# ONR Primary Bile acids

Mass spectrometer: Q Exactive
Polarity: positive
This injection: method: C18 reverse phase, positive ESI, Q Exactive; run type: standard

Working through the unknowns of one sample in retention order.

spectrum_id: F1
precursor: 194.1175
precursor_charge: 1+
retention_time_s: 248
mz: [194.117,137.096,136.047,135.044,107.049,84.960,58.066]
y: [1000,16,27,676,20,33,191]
assignment: ["precursor",null,null,"C8H7O2+ (loss of C3H9N)",null,null,"C3H8N+ (loss of C8H8O2)"]
Interpretation: [M]+ of C11H16NO2; best candidate, uncertain: (4-carboxyphenyl)methyl-trimethylazanium, C[N+](C)(C)Cc1ccc(C(=O)O)cc1.
Possible structures for C11H16NO2 [M]+ (probability): (4-carboxyphenyl)methyl-trimethylazanium, C[N+](C)(C)Cc1ccc(C(=O)O)cc1: 58%; (3-carboxyphenyl)methyl-trimethylazanium, C[N+](C)(C)Cc1cccc(C(=O)O)c1: 6%; not listed: 36%

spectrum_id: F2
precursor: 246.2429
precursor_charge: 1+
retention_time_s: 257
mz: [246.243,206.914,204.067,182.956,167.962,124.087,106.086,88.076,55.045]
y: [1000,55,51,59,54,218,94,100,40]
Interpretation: Tentative composition C14H32NO2+.

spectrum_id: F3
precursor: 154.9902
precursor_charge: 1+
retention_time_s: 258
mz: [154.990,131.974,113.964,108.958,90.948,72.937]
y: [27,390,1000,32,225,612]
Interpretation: Likely inorganic or metal-containing ion.

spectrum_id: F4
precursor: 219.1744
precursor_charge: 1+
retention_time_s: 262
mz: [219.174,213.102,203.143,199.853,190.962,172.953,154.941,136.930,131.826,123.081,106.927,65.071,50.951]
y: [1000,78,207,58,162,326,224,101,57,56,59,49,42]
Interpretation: Ion formula C15H23O+; adduct and structure open. A better scan would help confirm this.

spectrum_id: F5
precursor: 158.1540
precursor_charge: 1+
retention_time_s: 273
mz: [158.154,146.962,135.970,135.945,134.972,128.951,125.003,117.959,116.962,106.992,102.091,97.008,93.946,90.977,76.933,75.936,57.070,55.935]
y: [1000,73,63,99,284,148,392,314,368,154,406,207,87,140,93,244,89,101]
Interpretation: Tentative composition C9H20NO+. Much of the strong signal is not assigned to this ion.

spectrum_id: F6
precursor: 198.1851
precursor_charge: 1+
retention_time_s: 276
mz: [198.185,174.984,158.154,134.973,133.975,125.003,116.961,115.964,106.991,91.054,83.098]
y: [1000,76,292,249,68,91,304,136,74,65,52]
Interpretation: Tentative composition C12H24NO+.

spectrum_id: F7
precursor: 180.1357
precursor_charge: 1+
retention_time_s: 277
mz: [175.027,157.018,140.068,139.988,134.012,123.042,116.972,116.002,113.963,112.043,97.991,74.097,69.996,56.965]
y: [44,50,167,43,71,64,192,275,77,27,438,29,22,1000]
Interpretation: Ion formula C9H19NNaO+; adduct and structure open. This ion alone may not settle the call. Much of the strong signal is not assigned to this ion.

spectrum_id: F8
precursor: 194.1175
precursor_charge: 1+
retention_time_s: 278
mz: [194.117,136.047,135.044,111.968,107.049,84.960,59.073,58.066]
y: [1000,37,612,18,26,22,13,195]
assignment: ["precursor",null,"C8H7O2+ (loss of C3H9N)",null,"C7H7O+ (loss of C4H9NO)",null,null,"C3H8N+ (loss of C8H8O2)"]
Interpretation: [M]+ of C11H16NO2; best candidate, uncertain: (4-carboxyphenyl)methyl-trimethylazanium, C[N+](C)(C)Cc1ccc(C(=O)O)cc1.
Possible structures for C11H16NO2 [M]+ (probability): (4-carboxyphenyl)methyl-trimethylazanium, C[N+](C)(C)Cc1ccc(C(=O)O)cc1: 57%; (3-carboxyphenyl)methyl-trimethylazanium, C[N+](C)(C)Cc1cccc(C(=O)O)c1: 6%; not listed: 37%

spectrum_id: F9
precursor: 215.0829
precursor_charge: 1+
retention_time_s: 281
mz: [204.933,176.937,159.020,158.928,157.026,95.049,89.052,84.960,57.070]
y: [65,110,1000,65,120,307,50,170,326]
assignment: [null,null,"C6H8O3P+ (loss of C4H8)",null,null,null,null,null,"C4H9+ (loss of C6H7O3P)"]
Interpretation: Likely formula C10H15O3P ([M+H]+, ion C10H16O3P+).
Possible structures for C10H15O3P [M+H]+ (probability): tert-butyl(phenoxy)phosphinic acid, CC(C)(C)P(=O)(O)Oc1ccccc1: 16%; (2-tert-butylphenyl) dihydrogen phosphite, CC(C)(C)c1ccccc1OP(O)O: 4%; not listed: 80%

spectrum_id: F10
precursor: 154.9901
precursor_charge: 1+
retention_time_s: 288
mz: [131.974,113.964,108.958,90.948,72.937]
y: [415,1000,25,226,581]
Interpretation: Likely inorganic or metal-containing ion.

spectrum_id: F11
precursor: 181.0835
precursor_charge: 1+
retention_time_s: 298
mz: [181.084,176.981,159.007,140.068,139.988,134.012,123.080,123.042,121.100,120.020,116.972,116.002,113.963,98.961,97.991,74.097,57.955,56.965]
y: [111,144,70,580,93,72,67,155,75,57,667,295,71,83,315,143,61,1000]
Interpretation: Tentative composition C8H14NaO3+. The call may need more than this one scan. Much of the strong signal is not assigned to this ion.

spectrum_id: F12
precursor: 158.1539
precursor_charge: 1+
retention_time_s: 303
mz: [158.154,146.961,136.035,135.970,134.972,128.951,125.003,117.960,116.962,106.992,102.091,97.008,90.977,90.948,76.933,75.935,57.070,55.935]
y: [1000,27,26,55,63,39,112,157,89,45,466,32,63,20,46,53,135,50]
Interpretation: Likely formula C9H19NO ([M+H]+, ion C9H20NO+).

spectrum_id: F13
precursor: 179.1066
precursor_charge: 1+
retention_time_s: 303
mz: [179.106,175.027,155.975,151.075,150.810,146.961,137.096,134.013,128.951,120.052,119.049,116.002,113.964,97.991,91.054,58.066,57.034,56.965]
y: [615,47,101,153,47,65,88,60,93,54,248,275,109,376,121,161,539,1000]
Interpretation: Tentative composition C11H15O2+. A better scan would help confirm this.

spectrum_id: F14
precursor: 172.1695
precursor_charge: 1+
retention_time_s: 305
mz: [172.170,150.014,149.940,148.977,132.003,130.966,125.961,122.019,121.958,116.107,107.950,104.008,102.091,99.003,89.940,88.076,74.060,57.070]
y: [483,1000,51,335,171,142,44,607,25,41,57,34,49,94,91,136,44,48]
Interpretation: Likely formula C10H21NO ([M+H]+, ion C10H22NO+). Much of the strong signal is not assigned to this ion.

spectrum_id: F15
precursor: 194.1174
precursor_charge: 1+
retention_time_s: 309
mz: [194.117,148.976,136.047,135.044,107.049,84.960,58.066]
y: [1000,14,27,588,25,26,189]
assignment: ["precursor",null,null,"C8H7O2+ (loss of C3H9N)","C7H7O+ (loss of C4H9NO)",null,"C3H8N+ (loss of C8H8O2)"]
Interpretation: [M]+ of C11H16NO2; best candidate, uncertain: (4-carboxyphenyl)methyl-trimethylazanium, C[N+](C)(C)Cc1ccc(C(=O)O)cc1.
Possible structures for C11H16NO2 [M]+ (probability): (4-carboxyphenyl)methyl-trimethylazanium, C[N+](C)(C)Cc1ccc(C(=O)O)cc1: 58%; (3-carboxyphenyl)methyl-trimethylazanium, C[N+](C)(C)Cc1cccc(C(=O)O)c1: 6%; not listed: 36%
